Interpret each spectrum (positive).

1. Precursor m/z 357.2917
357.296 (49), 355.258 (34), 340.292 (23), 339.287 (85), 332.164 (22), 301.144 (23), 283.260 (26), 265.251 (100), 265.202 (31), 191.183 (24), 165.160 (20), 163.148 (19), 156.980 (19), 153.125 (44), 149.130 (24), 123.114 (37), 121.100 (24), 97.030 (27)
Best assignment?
Small ions: 97.030 C5H5O2+. It comes off at 7.3 min.

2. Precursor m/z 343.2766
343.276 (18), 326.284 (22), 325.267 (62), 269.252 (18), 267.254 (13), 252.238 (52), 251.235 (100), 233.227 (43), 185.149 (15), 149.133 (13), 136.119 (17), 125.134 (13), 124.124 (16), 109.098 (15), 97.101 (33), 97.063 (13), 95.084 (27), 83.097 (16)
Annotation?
Mass differences fit H2O to 325.267. Small ions: 125.134 C9H17+, 97.101 C7H13+. It comes off at 7.0 min.

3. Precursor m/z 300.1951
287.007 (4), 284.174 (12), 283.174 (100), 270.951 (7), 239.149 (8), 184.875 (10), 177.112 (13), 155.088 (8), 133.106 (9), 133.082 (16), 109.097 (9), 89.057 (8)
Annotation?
Best ion formula, uncertain: C19H26NO2+. Some main peaks are unassigned, so the spectrum may be mixed. It comes off at 9.6 min.

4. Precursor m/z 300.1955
300.200 (34), 298.189 (4), 284.181 (27), 283.173 (100, C19H23O2+ loss of NH3), 279.901 (9), 253.865 (3), 240.163 (16), 185.883 (13), 184.886 (51), 177.116 (25), 133.079 (9), 95.087 (13, C7H11+)
Best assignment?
Best ion formula, uncertain: C19H26NO2+. This scan alone may not settle the call. It comes off at 8.9 min.

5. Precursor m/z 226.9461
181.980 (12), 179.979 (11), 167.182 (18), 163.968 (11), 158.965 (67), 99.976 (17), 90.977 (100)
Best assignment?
Reads as inorganic or metal-containing ion. This scan alone may not settle the call. It comes off at 9.7 min.

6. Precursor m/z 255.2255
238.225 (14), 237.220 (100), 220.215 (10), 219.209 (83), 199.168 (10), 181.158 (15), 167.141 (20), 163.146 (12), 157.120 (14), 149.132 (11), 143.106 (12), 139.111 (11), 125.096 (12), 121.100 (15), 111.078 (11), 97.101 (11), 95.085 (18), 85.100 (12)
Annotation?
Unknown. It comes off at 7.2 min.

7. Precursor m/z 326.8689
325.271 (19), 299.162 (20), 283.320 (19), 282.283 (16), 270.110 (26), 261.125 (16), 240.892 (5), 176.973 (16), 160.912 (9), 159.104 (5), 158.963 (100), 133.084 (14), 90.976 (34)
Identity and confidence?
Reads as inorganic or metal-containing ion. This scan alone may not settle the call. It comes off at 9.8 min.

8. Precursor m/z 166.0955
166.098 (100, precursor), 148.082 (15), 141.067 (13), 126.067 (14, C5H8N3O+ loss of C3H4), 125.096 (14), 124.086 (33, C6H10N3+ loss of C2H2O)
Identity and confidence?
Best ion formula, uncertain: C8H12N3O+. This scan alone may not settle the call. It comes off at 9.9 min.

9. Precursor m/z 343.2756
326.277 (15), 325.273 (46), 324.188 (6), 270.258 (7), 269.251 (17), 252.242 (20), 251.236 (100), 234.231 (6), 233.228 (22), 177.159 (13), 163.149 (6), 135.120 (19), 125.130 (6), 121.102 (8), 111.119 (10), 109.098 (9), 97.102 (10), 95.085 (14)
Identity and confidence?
Small ions: 163.149 C12H19+, 121.102 C9H13+, 111.119 C8H15+, 97.102 C7H13+. It comes off at 7.0 min.

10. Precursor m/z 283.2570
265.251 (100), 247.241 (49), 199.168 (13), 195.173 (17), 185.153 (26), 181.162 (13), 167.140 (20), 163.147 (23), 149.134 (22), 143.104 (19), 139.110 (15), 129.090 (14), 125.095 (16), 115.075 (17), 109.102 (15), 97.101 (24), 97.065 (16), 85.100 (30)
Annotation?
Not annotated. It comes off at 7.7 min.

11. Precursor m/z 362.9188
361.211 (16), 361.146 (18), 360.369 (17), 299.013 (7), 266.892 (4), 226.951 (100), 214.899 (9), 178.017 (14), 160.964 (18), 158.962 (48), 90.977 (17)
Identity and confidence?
Reads as inorganic or metal-containing ion. It comes off at 9.8 min.

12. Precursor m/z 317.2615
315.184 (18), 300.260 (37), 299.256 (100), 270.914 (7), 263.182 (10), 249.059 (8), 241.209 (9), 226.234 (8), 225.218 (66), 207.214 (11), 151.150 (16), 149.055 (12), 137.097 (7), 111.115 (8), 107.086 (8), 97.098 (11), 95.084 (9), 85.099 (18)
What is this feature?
Small ions: 151.150 C11H19+, 111.115 C8H15+, 85.099 C6H13+. It comes off at 6.9 min.

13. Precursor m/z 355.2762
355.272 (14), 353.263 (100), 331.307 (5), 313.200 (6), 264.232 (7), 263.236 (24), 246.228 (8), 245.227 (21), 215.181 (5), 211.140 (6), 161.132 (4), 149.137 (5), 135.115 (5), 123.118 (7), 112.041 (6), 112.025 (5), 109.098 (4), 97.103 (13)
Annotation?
Ranked ion formulas (unconfirmed): C23H35N2O+ 0.19. Small ions: 123.118 C9H15+, 112.041 C5H6NO2+, 97.103 C7H13+. It comes off at 7.1 min.

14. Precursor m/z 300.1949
284.176 (23), 283.171 (100, C19H23O2+ loss of NH3), 282.878 (6), 259.306 (4), 259.053 (11), 222.901 (16), 221.153 (12, C14H21O2+ loss of C5H5N), 202.905 (16), 185.113 (9), 133.092 (13), 82.943 (13)
Identity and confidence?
Best ion formula, uncertain: C19H26NO2+. It comes off at 9.1 min.

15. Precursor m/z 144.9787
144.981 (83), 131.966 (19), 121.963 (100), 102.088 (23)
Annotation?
Reads as inorganic or metal-containing ion. It comes off at 9.1 min.

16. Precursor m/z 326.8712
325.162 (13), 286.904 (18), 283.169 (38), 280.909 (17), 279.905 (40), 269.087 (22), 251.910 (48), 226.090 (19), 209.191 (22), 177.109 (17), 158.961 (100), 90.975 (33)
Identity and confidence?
Reads as inorganic or metal-containing ion. This scan alone may not settle the call. It comes off at 9.2 min.

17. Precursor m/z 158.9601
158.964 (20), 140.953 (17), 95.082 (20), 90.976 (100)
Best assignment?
Reads as inorganic or metal-containing ion. This scan alone may not settle the call. It comes off at 9.8 min.

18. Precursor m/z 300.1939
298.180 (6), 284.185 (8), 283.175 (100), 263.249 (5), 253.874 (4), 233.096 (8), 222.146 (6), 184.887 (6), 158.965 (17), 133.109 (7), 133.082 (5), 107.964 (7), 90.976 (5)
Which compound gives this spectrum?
Best ion formula, uncertain: C19H26NO2+. This scan alone may not settle the call. Some main peaks are unassigned, so the spectrum may be mixed. It comes off at 9.7 min.

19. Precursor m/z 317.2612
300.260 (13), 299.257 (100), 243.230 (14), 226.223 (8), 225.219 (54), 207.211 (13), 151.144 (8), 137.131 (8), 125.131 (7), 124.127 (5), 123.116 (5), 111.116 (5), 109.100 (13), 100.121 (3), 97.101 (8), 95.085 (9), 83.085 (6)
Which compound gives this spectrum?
Small ions: 111.116 C8H15+, 97.101 C7H13+, 83.085 C6H11+. It comes off at 6.8 min.

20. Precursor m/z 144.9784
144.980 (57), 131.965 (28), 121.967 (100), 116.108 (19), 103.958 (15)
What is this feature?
Reads as inorganic or metal-containing ion. It comes off at 9.1 min.

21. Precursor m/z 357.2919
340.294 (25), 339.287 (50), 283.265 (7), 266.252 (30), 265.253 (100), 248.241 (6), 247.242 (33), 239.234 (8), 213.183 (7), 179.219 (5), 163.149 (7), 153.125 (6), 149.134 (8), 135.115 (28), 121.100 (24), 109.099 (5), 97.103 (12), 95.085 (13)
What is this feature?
Small ions: 163.149 C12H19+, 149.134 C11H17+. It comes off at 7.4 min.

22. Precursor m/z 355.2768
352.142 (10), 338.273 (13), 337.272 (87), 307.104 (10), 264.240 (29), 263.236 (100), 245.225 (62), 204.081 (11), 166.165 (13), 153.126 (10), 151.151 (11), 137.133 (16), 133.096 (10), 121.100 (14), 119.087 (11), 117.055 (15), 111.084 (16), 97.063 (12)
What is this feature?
Small ions: 133.096 C5H13N2O2+. It comes off at 6.8 min.

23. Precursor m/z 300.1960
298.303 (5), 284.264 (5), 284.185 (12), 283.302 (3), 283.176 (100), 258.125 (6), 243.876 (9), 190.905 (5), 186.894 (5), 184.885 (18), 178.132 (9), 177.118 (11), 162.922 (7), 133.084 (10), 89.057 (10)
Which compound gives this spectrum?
Best ion formula, uncertain: C19H26NO2+. This scan alone may not settle the call. Some main peaks are unassigned, so the spectrum may be mixed. It comes off at 9.0 min.

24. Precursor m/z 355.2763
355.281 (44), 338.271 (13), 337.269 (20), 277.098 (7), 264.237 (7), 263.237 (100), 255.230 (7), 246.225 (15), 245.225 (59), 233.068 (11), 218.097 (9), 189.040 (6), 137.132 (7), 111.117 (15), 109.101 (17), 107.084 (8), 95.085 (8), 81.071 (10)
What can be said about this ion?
Ranked ion formulas (unconfirmed): C23H35N2O+ 0.40; C21H40O2P+ 0.15; C20H39N2OS+ 0.12. Mass differences fit H2O to 337.269. Small ions: 111.117 C8H15+, 81.071 C6H9+. It comes off at 6.9 min.

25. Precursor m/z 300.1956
298.207 (8), 285.174 (13), 284.179 (14), 283.173 (100, C19H23O2+ loss of NH3), 267.153 (8), 200.872 (16), 192.865 (9), 176.967 (17), 163.026 (3), 132.101 (11, C6H14NO2+ loss of C13H12), 89.059 (18)
Identity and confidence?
Likely formula C19H25NO2 ([M+H]+, ion C19H26NO2+). It comes off at 9.0 min.

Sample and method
Source: Homo sapiens
Mass spectrometer: maXis
Study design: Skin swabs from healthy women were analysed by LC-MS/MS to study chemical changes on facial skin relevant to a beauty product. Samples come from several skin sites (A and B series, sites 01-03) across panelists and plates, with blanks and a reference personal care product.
Run details: method: C18 reverse phase, ESI positive, maXis; clinical group: healthy; extract: ethanol-water 1:1; material: facial skin swab
Data set: Shiseido skin samples
Tags: skin, beauty products
